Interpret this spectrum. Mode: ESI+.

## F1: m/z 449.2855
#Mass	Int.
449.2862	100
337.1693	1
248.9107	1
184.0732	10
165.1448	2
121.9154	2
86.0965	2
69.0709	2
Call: By mass alone: 86.0965 C5H12N+, 69.0709 C5H9+. No confident formula. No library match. RT 13.9 min.

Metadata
Species: Equus caballus
Health: equine metabolic syndrome (EMS treated group)
Material: blood plasma
Method: dd-MS2 acquisition
Project: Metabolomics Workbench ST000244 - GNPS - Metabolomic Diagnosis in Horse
